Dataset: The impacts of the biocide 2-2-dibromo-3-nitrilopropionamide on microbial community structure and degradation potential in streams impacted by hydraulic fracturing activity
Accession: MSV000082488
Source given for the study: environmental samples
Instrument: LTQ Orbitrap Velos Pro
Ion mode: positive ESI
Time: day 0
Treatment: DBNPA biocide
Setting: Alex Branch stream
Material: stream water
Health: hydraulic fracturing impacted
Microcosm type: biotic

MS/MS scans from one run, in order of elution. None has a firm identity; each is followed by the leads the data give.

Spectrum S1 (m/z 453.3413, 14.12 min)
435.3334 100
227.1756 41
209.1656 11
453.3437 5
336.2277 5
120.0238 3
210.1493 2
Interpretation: Ion C24H45N4O4+, likely [M+H]+ of C24H44N4O4; structure open. This scan alone may not settle the call. Estimated probability 0.72.
Annotated peaks: 209.1656 C12H21N2O+; 227.1756 C12H23N2O2+; 336.2277 C18H30N3O3+; 435.3334 C24H43N4O3+ (loss of H2O); 453.3437 precursor
Ranked candidates for C24H44N4O4 [M+H]+: O=C1CCCCC(=O)NCCCCCCNC(=O)CCCCC(=O)NCCCCCCN1: 33%; O=C1CCCCCNC(=O)CCCCCNC(=O)CCCCCNC(=O)CCCCCN1: 6%; none of these: 61%

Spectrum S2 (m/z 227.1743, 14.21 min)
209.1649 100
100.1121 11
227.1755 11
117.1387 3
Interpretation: Ion C12H23N2O2+, likely [M+H]+ of C12H22N2O2; structure open. Estimated probability 0.80.
Annotated peaks: 100.1121 C6H14N+; 209.1649 C12H21N2O+ (loss of H2O); 227.1755 precursor
Ranked candidates for C12H22N2O2 [M+H]+: 1,8-diazacyclotetradecane-2,7-dione, O=C1CCCCC(=O)NCCCCCCN1: 23%; none of these: 77%

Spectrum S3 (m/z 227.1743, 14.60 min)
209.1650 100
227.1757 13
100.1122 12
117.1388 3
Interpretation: Ion C12H23N2O2+, likely [M+H]+ of C12H22N2O2; structure open. Estimated probability 0.80.
Annotated peaks: 100.1122 C6H14N+; 209.1650 C12H21N2O+ (loss of H2O); 227.1757 precursor
Ranked candidates for C12H22N2O2 [M+H]+: 1,8-diazacyclotetradecane-2,7-dione, O=C1CCCCC(=O)NCCCCCCN1: 23%; none of these: 77%

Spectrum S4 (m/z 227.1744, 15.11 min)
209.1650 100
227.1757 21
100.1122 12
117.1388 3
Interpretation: Ion C12H23N2O2+, likely [M+H]+ of C12H22N2O2; structure open. Estimated probability 0.80.
Annotated peaks: 100.1122 C6H14N+; 209.1650 C12H21N2O+ (loss of H2O); 227.1757 precursor
Ranked candidates for C12H22N2O2 [M+H]+: 1,8-diazacyclotetradecane-2,7-dione, O=C1CCCCC(=O)NCCCCCCN1: 23%; none of these: 77%

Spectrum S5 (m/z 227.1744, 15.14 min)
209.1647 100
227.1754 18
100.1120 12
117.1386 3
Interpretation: Ion C12H23N2O2+, likely [M+H]+ of C12H22N2O2; structure open. Estimated probability 0.80.
Annotated peaks: 100.1120 C6H14N+; 209.1647 C12H21N2O+ (loss of H2O); 227.1754 precursor
Ranked candidates for C12H22N2O2 [M+H]+: 1,8-diazacyclotetradecane-2,7-dione, O=C1CCCCC(=O)NCCCCCCN1: 23%; none of these: 77%

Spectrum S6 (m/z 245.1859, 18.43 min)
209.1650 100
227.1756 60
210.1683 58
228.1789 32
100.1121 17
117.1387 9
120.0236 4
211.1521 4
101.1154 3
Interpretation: Best ion formula, uncertain: C12H25N2O3+. Estimated probability 0.64.
Annotated peaks: 100.1121 C6H14N+; 117.1387 C6H17N2+; 209.1650 C12H21N2O+ (loss of 2 H2O); 227.1756 C12H23N2O2+ (loss of H2O)
Ranked candidates for C12H24N2O3 [M+H]+: 6-(6-aminohexylamino)-6-oxohexanoic acid, NCCCCCCNC(=O)CCCCC(=O)O (in silico): 16%; none of these: 84%

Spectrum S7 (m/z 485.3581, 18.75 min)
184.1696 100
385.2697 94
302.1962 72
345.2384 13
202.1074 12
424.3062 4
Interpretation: Ranked ion formulas (unconfirmed): C26H49N2O6+ 0.40.

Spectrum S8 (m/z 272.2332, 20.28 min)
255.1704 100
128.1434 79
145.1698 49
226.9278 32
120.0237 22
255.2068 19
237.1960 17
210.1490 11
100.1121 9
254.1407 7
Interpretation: Precursor loses NH3 to 255.2068, H2O + NH3 to 237.1960. By mass alone: 145.1698 C8H21N2+, 128.1434 C8H18N+, 100.1121 C6H14N+.

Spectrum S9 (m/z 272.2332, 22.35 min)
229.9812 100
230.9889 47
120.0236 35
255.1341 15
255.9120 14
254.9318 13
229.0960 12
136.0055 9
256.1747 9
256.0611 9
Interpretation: Best ion formula, uncertain: C14H30N3O2+. This scan alone may not settle the call. Much of the strong signal is not assigned to this ion.

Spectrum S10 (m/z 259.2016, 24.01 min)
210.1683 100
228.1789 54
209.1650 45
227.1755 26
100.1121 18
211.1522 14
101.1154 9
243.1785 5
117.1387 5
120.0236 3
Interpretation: Ion C13H27N2O3+, likely [M+H]+ of C13H26N2O3; structure open. Much of the strong signal is not assigned to this ion.

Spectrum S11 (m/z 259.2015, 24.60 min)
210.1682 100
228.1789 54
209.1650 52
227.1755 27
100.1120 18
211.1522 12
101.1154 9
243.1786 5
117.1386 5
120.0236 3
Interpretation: Ion C13H27N2O3+, likely [M+H]+ of C13H26N2O3; structure open. Much of the strong signal is not assigned to this ion.

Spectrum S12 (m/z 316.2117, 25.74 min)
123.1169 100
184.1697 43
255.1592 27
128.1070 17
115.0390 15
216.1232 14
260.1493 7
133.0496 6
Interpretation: Tentatively COC(=O)CCC(=O)OCCN1C(C)(C)CC(O)CC1(C)C or a related isomer (C16H29NO5, [M+H]+). Likely class: Fatty Acyls. Estimated probability 0.51.
Annotated peaks: 115.0390 C5H7O3+; 123.1169 C9H15+; 128.1070 C7H14NO+; 133.0496 C5H9O4+; 184.1697 C11H22NO+; 216.1232 C10H18NO4+; 255.1592 C14H23O4+ (loss of C2H7NO); 260.1493 C12H22NO5+ (loss of C4H8)
Ranked candidates for C16H29NO5 [M+H]+: COC(=O)CCC(=O)OCCN1C(C)(C)CC(O)CC1(C)C: 26%; C=C(CC(=O)OC)OOCCN1C(C)(C)CC(O)CC1(C)C: 12%; COC(=O)CCC(=O)OCCN1C(C)(C)CCC(O)C1(C)C: 4%; none of these: 58%

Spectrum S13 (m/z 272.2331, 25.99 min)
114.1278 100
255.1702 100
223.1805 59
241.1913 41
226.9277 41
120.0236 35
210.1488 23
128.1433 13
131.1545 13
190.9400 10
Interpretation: Precursor loses CH5N to 241.1913. By mass alone: 131.1545 C7H19N2+, 128.1433 C8H18N+, 114.1278 C7H16N+.

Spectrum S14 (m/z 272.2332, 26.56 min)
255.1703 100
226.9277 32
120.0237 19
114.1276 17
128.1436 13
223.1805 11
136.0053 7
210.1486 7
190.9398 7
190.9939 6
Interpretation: By mass alone: 128.1436 C8H18N+, 114.1276 C7H16N+.

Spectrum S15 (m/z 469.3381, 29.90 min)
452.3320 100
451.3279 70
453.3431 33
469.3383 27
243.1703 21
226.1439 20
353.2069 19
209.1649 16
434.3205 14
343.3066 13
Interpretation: Ion C24H45N4O5+, likely [M+H]+ of C24H44N4O5; structure open. Estimated probability 0.99.
Annotated peaks: 209.1649 C12H21N2O+; 226.1439 C12H20NO3+; 243.1703 C12H23N2O3+; 343.3066 C18H39N4O2+; 353.2069 C18H29N2O5+; 451.3279 C24H43N4O4+ (loss of H2O); 469.3383 precursor

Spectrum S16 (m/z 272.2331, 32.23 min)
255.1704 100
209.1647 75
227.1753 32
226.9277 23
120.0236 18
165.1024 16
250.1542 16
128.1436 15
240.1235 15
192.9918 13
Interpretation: Precursor loses C2H7N to 227.1753. By mass alone: 128.1436 C8H18N+.

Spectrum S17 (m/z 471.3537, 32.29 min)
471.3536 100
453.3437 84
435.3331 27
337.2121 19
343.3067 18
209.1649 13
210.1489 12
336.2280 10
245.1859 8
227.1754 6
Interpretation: [M+H]+ of C24H46N4O5, probably NCCCCCCNC(=O)CCCCC(=O)NCCCCCCNC(=O)CCCCC(=O)O. Estimated probability 0.75.
Annotated peaks: 209.1649 C12H21N2O+; 210.1489 C12H20NO2+; 227.1754 C12H23N2O2+; 245.1859 C12H25N2O3+; 336.2280 C20H32O4+•; 343.3067 C18H39N4O2+; 435.3331 C24H43N4O3+ (loss of 2 H2O); 453.3437 C24H45N4O4+ (loss of H2O); 471.3536 precursor
Ranked candidates for C24H46N4O5 [M+H]+: NCCCCCCNC(=O)CCCCC(=O)NCCCCCCNC(=O)CCCCC(=O)O: 75%; none of these: 25%

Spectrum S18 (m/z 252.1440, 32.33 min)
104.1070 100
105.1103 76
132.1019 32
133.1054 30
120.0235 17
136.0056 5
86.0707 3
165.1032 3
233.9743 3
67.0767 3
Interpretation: Ion C10H22NO6+, likely [M]+ of C10H22NO6; structure open. This scan alone may not settle the call. Estimated probability 0.74.
Annotated peaks: 104.1070 C5H14NO+; 132.1019 C6H14NO2+
Ranked candidates for C10H22NO6 [M]+: C[N+](C)(C)CCOC(=O)C(O)C(O)C(O)CO (in silico): 14%; none of these: 86%

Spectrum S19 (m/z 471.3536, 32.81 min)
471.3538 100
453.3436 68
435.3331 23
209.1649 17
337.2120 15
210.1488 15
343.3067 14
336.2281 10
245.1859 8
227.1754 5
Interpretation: [M+H]+ of C24H46N4O5, probably NCCCCCCNC(=O)CCCCC(=O)NCCCCCCNC(=O)CCCCC(=O)O. Estimated probability 0.75.
Annotated peaks: 209.1649 C12H21N2O+; 210.1488 C12H20NO2+; 227.1754 C12H23N2O2+; 245.1859 C12H25N2O3+; 336.2281 C20H32O4+•; 343.3067 C18H39N4O2+; 435.3331 C24H43N4O3+ (loss of 2 H2O); 453.3436 C24H45N4O4+ (loss of H2O); 471.3538 precursor
Ranked candidates for C24H46N4O5 [M+H]+: NCCCCCCNC(=O)CCCCC(=O)NCCCCCCNC(=O)CCCCC(=O)O: 75%; none of these: 25%

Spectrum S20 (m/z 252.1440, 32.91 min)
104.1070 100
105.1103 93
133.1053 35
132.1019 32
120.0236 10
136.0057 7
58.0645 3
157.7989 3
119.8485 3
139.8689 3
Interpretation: Best ion formula, uncertain: C10H22NO6+. This scan alone may not settle the call. Much of the strong signal is not assigned to this ion.

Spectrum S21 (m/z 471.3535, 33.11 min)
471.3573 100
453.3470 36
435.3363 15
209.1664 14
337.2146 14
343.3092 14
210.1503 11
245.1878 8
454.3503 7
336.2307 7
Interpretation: Composition C24H47N4O5+; not identified further.

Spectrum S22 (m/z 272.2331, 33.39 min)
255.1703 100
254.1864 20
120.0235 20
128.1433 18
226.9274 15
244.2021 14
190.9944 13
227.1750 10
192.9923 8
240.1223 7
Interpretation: Precursor loses C2H4 to 244.2021, C2H7N to 227.1750. By mass alone: 128.1433 C8H18N+.

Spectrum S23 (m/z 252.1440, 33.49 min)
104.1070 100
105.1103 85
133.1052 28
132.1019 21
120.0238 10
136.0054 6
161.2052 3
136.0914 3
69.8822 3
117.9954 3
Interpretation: Best ion formula, uncertain: C10H22NO6+. This scan alone may not settle the call. Much of the strong signal is not assigned to this ion.

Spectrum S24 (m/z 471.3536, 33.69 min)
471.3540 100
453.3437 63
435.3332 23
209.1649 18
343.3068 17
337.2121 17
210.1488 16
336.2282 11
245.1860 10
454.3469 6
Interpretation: [M+H]+ of C24H46N4O5, probably NCCCCCCNC(=O)CCCCC(=O)NCCCCCCNC(=O)CCCCC(=O)O. Estimated probability 0.75.
Annotated peaks: 209.1649 C12H21N2O+; 210.1488 C12H20NO2+; 245.1860 C12H25N2O3+; 336.2282 C20H32O4+•; 343.3068 C18H39N4O2+; 435.3332 C24H43N4O3+ (loss of 2 H2O); 453.3437 C24H45N4O4+ (loss of H2O); 471.3540 precursor
Ranked candidates for C24H46N4O5 [M+H]+: NCCCCCCNC(=O)CCCCC(=O)NCCCCCCNC(=O)CCCCC(=O)O: 75%; none of these: 25%

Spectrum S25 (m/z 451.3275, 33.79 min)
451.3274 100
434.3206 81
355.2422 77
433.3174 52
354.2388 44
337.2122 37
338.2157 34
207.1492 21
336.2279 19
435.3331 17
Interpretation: Ion C24H43N4O4+, likely [M+H]+ of C24H42N4O4; structure open.

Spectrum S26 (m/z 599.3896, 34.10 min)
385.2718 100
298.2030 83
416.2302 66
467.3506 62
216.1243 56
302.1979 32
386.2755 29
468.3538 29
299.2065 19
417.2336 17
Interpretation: Ranked ion formulas (unconfirmed): C31H55N2O9+ 0.13. Precursor loses C5H8O4 to 467.3506.

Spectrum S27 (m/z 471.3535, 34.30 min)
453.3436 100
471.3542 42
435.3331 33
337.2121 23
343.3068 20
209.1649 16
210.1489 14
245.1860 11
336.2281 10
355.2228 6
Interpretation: [M+H]+ of C24H46N4O5, probably NCCCCCCNC(=O)CCCCC(=O)NCCCCCCNC(=O)CCCCC(=O)O. Likely class: Fatty Acyls. Estimated probability 0.75.
Annotated peaks: 209.1649 C12H21N2O+; 210.1489 C12H20NO2+; 245.1860 C12H25N2O3+; 336.2281 C20H32O4+•; 343.3068 C18H39N4O2+; 355.2228 C18H31N2O5+; 435.3331 C24H43N4O3+ (loss of 2 H2O); 453.3436 C24H45N4O4+ (loss of H2O); 471.3542 precursor
Ranked candidates for C24H46N4O5 [M+H]+: NCCCCCCNC(=O)CCCCC(=O)NCCCCCCNC(=O)CCCCC(=O)O: 75%; none of these: 25%

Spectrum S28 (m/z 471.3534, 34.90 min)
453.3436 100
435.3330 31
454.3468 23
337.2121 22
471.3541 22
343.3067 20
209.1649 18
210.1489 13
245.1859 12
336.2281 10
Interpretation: [M+H]+ of C24H46N4O5, probably NCCCCCCNC(=O)CCCCC(=O)NCCCCCCNC(=O)CCCCC(=O)O. Likely class: Fatty Acyls. Estimated probability 0.74.
Annotated peaks: 209.1649 C12H21N2O+; 210.1489 C12H20NO2+; 245.1859 C12H25N2O3+; 336.2281 C20H32O4+•; 343.3067 C18H39N4O2+; 435.3330 C24H43N4O3+ (loss of 2 H2O); 453.3436 C24H45N4O4+ (loss of H2O); 471.3541 precursor
Ranked candidates for C24H46N4O5 [M+H]+: NCCCCCCNC(=O)CCCCC(=O)NCCCCCCNC(=O)CCCCC(=O)O: 74%; none of these: 26%

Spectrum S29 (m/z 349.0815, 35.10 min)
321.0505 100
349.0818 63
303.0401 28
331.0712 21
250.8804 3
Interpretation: Ranked ion formulas (unconfirmed): C19H13N2O5+ 0.75. Top candidate: [M+H]+ of C19H12N2O5. Assuming C19H13N2O5+: fragments: 331.0712 C19H11N2O4+, 321.0505 C17H9N2O5+. Precursor loses H2O to 331.0712, C2H4 to 321.0505, C2H6O to 303.0401.

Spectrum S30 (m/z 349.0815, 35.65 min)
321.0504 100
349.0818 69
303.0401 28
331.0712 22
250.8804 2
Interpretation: Ranked ion formulas (unconfirmed): C19H13N2O5+ 0.75. Top candidate: [M+H]+ of C19H12N2O5. Assuming C19H13N2O5+: fragment formulas: 331.0712 C19H11N2O4+, 321.0504 C17H9N2O5+. Precursor loses H2O to 331.0712, C2H4 to 321.0504, C2H6O to 303.0401.

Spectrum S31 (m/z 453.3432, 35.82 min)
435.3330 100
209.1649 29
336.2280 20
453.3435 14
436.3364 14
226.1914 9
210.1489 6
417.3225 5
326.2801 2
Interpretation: [M+H]+ of C24H44N4O4; best candidate, uncertain: O=C1CCCCC(=O)NCCCCCCNC(=O)CCCCC(=O)NCCCCCCN1. Estimated probability 0.65.
Annotated peaks: 209.1649 C12H21N2O+; 210.1489 C12H20NO2+; 226.1914 C12H24N3O+; 336.2280 C18H30N3O3+; 417.3225 C24H41N4O2+ (loss of 2 H2O); 435.3330 C24H43N4O3+ (loss of H2O); 453.3435 precursor
Ranked candidates for C24H44N4O4 [M+H]+: O=C1CCCCC(=O)NCCCCCCNC(=O)CCCCC(=O)NCCCCCCN1: 65%; O=C1CCCCCNC(=O)CCCCCNC(=O)CCCCCNC(=O)CCCCCN1: 8%; none of these: 27%

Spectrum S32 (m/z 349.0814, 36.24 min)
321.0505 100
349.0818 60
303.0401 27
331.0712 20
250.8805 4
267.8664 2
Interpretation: Ranked ion formulas (unconfirmed): C19H13N2O5+ 0.75. Top candidate: [M+H]+ of C19H12N2O5. Assuming C19H13N2O5+: assigned ions: 331.0712 C19H11N2O4+, 321.0505 C17H9N2O5+. Precursor loses H2O to 331.0712, C2H4 to 321.0505, C2H6O to 303.0401.

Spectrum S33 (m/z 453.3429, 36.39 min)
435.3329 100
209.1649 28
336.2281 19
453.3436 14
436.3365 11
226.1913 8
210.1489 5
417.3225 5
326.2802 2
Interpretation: [M+H]+ of C24H44N4O4; best candidate, uncertain: O=C1CCCCC(=O)NCCCCCCNC(=O)CCCCC(=O)NCCCCCCN1. Estimated probability 0.65.
Annotated peaks: 209.1649 C12H21N2O+; 210.1489 C12H20NO2+; 226.1913 C12H24N3O+; 336.2281 C18H30N3O3+; 417.3225 C24H41N4O2+ (loss of 2 H2O); 435.3329 C24H43N4O3+ (loss of H2O); 453.3436 precursor
Ranked candidates for C24H44N4O4 [M+H]+: O=C1CCCCC(=O)NCCCCCCNC(=O)CCCCC(=O)NCCCCCCN1: 65%; O=C1CCCCCNC(=O)CCCCCNC(=O)CCCCCNC(=O)CCCCCN1: 8%; none of these: 27%

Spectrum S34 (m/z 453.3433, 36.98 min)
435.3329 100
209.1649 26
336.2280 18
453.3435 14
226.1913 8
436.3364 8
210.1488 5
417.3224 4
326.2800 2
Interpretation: [M+H]+ of C24H44N4O4; best candidate, uncertain: O=C1CCCCC(=O)NCCCCCCNC(=O)CCCCC(=O)NCCCCCCN1. Likely class: Lactams. Estimated probability 0.65.
Annotated peaks: 209.1649 C12H21N2O+; 210.1488 C12H20NO2+; 226.1913 C12H24N3O+; 336.2280 C18H30N3O3+; 417.3224 C24H41N4O2+ (loss of 2 H2O); 435.3329 C24H43N4O3+ (loss of H2O); 453.3435 precursor
Ranked candidates for C24H44N4O4 [M+H]+: O=C1CCCCC(=O)NCCCCCCNC(=O)CCCCC(=O)NCCCCCCN1: 65%; O=C1CCCCCNC(=O)CCCCCNC(=O)CCCCCNC(=O)CCCCCN1: 8%; none of these: 27%
